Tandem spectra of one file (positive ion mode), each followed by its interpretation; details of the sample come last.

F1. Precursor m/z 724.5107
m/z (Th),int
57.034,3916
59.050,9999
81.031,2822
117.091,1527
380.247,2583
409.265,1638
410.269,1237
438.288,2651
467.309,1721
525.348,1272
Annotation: Fragments with one fitting formula: 117.091 C6H13O2+, 59.050 C3H7O+, 57.034 C3H5O+. tR 10.0 min.

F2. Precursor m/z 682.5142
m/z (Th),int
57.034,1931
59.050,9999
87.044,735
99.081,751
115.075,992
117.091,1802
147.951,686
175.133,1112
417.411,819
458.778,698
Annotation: Candidate ion formulas, none certain: C37H74NNaO6P+ (score 0.16, explains 74%). Fragments with one fitting formula: 117.091 C6H13O2+, 115.075 C6H11O2+, 99.081 C6H11O+, 87.044 C4H7O2+, 59.050 C3H7O+, 57.034 C3H5O+. tR 11.4 min.

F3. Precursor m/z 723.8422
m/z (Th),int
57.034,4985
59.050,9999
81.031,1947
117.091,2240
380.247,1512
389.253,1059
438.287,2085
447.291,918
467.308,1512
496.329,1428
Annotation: Fragments with one fitting formula: 117.091 C6H13O2+, 59.050 C3H7O+, 57.034 C3H5O+. tR 9.9 min.

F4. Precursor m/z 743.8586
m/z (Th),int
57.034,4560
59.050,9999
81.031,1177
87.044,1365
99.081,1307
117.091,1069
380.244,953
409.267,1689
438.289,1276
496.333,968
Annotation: Fragments with one fitting formula: 117.091 C6H13O2+, 99.081 C6H11O+, 87.044 C4H7O2+, 59.050 C3H7O+. tR 10.3 min.

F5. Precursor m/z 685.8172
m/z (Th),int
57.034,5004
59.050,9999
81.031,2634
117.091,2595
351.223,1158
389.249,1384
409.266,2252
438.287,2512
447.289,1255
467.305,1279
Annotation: Fragments with one fitting formula: 117.091 C6H13O2+, 59.050 C3H7O+, 57.034 C3H5O+. tR 11.7 min.

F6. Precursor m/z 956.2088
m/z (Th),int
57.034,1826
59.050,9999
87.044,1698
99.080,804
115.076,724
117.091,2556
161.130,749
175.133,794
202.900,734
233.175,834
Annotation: Fragments with one fitting formula: 117.091 C6H13O2+, 115.076 C6H11O2+, 99.080 C6H11O+, 87.044 C4H7O2+, 59.050 C3H7O+, 57.034 C3H5O+. tR 10.7 min.

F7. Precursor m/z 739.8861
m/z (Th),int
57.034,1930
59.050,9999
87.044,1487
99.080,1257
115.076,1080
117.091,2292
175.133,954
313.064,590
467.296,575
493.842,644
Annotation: Fragments with one fitting formula: 117.091 C6H13O2+, 115.076 C6H11O2+, 99.080 C6H11O+, 87.044 C4H7O2+, 59.050 C3H7O+. tR 10.6 min.

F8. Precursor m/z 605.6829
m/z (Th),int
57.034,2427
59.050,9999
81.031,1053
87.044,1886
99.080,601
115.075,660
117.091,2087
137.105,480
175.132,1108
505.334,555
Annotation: Fragments with one fitting formula: 117.091 C6H13O2+, 115.075 C6H11O2+, 99.080 C6H11O+, 87.044 C4H7O2+, 59.050 C3H7O+, 57.034 C3H5O+. tR 10.3 min.

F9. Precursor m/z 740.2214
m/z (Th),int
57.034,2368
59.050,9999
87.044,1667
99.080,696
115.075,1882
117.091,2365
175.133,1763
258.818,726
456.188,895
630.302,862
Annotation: Fragments with one fitting formula: 117.091 C6H13O2+, 115.075 C6H11O2+, 99.080 C6H11O+, 87.044 C4H7O2+, 59.050 C3H7O+, 57.034 C3H5O+. tR 10.5 min.

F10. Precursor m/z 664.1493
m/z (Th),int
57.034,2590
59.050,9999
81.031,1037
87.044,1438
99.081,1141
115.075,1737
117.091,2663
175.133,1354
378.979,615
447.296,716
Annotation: Candidate ion formulas, none certain: C29H30NO17+ (score 0.35, explains 74%). Fragments with one fitting formula: 117.091 C6H13O2+, 115.075 C6H11O2+, 99.081 C6H11O+, 87.044 C4H7O2+, 59.050 C3H7O+, 57.034 C3H5O+. tR 11.0 min.

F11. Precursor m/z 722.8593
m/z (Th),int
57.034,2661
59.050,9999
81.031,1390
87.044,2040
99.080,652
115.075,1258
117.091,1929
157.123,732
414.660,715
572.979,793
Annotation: Fragments with one fitting formula: 117.091 C6H13O2+, 115.075 C6H11O2+, 99.080 C6H11O+, 87.044 C4H7O2+, 59.050 C3H7O+, 57.034 C3H5O+. tR 10.1 min.

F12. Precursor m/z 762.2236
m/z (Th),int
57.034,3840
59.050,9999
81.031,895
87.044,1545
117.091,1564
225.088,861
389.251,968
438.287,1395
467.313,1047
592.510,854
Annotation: Fragments with one fitting formula: 117.091 C6H13O2+, 87.044 C4H7O2+, 59.050 C3H7O+, 57.034 C3H5O+. tR 11.5 min.

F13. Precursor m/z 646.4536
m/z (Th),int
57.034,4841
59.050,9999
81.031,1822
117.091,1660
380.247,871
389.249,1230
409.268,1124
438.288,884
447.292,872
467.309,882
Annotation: Fragments with one fitting formula: 117.091 C6H13O2+, 59.050 C3H7O+, 57.034 C3H5O+. tR 10.7 min.

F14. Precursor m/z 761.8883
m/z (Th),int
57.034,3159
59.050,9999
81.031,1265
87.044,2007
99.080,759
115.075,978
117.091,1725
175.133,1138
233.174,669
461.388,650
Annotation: Fragments with one fitting formula: 117.091 C6H13O2+, 115.075 C6H11O2+, 99.080 C6H11O+, 87.044 C4H7O2+, 59.050 C3H7O+, 57.034 C3H5O+. tR 11.3 min.

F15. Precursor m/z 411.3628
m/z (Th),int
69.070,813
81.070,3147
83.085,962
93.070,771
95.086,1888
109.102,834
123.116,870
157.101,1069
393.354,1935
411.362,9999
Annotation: Fragment formulas: 95.086 C7H11+, 81.070 C6H9+. Likely formula C29H46O ([M+H]+, ion C29H47O+). Class: Steroids and steroid derivatives. tR 9.3 min.
Possible structures (probability): Stigmasta-3,5-dien-7-one, CCC(CCC(C)C1CCC2C3C(=O)C=C4C=CCCC4(C)C3CCC12C)C(C)C as [M+H]+, p=32%; CCC(CCC(C)C1CCC2C3C(=O)C=C4CC(O)CCC4(C)C3CCC12C)C(C)C as [M+H-H2O]+, p=6%; Stigmasta-4,6-dien-3-one, CCC(CCC(C)C1CCC2C3C=CC4=CC(=O)CCC4(C)C3CCC12C)C(C)C as [M+H]+, p=4%; other, p=58%

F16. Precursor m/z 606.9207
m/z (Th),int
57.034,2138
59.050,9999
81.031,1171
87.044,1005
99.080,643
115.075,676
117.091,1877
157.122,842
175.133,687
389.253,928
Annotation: Fragments with one fitting formula: 157.122 C9H17O2+, 117.091 C6H13O2+, 115.075 C6H11O2+, 99.080 C6H11O+, 87.044 C4H7O2+, 59.050 C3H7O+, 57.034 C3H5O+. tR 10.3 min.

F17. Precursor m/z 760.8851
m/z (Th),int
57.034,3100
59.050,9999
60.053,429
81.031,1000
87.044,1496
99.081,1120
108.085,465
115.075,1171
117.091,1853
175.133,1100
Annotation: Fragments with one fitting formula: 117.091 C6H13O2+, 115.075 C6H11O2+, 99.081 C6H11O+, 87.044 C4H7O2+, 59.050 C3H7O+, 57.034 C3H5O+. tR 11.2 min.

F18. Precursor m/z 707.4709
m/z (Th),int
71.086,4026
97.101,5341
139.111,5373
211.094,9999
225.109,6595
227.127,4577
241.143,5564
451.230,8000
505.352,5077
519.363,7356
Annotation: Fragments with one fitting formula: 139.111 C9H15O+, 97.101 C7H13+, 71.086 C5H11+. tR 9.0 min.

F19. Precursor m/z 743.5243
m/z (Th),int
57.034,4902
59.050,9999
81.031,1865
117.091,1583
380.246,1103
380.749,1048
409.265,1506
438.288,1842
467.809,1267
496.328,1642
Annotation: Fragments with one fitting formula: 117.091 C6H13O2+, 59.050 C3H7O+, 57.034 C3H5O+. tR 10.5 min.

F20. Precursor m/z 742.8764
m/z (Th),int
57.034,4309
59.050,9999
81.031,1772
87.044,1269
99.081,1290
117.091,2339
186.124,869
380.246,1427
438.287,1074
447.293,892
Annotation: Fragments with one fitting formula: 117.091 C6H13O2+, 99.081 C6H11O+, 87.044 C4H7O2+, 59.050 C3H7O+. tR 10.7 min.

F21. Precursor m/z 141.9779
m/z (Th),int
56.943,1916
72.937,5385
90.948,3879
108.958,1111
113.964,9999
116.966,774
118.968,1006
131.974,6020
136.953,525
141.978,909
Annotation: Reads as inorganic or metal-containing ion. tR 12.4 min.

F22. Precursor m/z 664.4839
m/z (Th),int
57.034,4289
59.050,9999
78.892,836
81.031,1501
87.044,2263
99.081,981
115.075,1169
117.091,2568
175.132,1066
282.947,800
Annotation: Fragments with one fitting formula: 117.091 C6H13O2+, 115.075 C6H11O2+, 99.081 C6H11O+, 87.044 C4H7O2+, 59.050 C3H7O+. tR 11.0 min.

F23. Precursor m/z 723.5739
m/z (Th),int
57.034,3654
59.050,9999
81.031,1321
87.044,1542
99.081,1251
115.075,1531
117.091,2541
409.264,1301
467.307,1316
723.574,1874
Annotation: Fragments with one fitting formula: 117.091 C6H13O2+, 115.075 C6H11O2+, 99.081 C6H11O+, 87.044 C4H7O2+, 59.050 C3H7O+. tR 9.9 min.

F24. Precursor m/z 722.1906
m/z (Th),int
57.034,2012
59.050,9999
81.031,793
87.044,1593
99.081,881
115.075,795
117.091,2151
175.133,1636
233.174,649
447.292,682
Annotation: Fragments with one fitting formula: 117.091 C6H13O2+, 115.075 C6H11O2+, 99.081 C6H11O+, 87.044 C4H7O2+, 59.050 C3H7O+, 57.034 C3H5O+. tR 10.1 min.

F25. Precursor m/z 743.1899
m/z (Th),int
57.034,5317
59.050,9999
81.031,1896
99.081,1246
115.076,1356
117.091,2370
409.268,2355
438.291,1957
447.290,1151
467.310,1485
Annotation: Fragments with one fitting formula: 117.091 C6H13O2+, 115.076 C6H11O2+, 59.050 C3H7O+, 57.034 C3H5O+. tR 10.5 min.

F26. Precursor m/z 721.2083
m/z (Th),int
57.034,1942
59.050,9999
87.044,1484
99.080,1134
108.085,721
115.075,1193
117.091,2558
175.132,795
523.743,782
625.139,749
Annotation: Candidate ion formulas, none certain: C32H37N2O17+ (score 0.20, explains 78%); C30H42O18P+ (score 0.12, explains 78%). Fragments with one fitting formula: 117.091 C6H13O2+, 115.075 C6H11O2+, 99.080 C6H11O+, 87.044 C4H7O2+, 59.050 C3H7O+, 57.034 C3H5O+. tR 9.6 min.

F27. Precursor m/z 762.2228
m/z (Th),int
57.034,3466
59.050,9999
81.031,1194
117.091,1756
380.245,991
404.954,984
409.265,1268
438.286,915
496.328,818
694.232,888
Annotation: Fragments with one fitting formula: 117.091 C6H13O2+, 59.050 C3H7O+, 57.034 C3H5O+. tR 11.1 min.

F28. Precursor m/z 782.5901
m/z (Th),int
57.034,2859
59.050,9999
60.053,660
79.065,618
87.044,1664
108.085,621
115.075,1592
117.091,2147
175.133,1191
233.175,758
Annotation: Fragments with one fitting formula: 117.091 C6H13O2+, 115.075 C6H11O2+, 87.044 C4H7O2+, 59.050 C3H7O+, 57.034 C3H5O+. tR 9.4 min.

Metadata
Source given for the study: environmental samples
Acquired on: Q Exactive
Study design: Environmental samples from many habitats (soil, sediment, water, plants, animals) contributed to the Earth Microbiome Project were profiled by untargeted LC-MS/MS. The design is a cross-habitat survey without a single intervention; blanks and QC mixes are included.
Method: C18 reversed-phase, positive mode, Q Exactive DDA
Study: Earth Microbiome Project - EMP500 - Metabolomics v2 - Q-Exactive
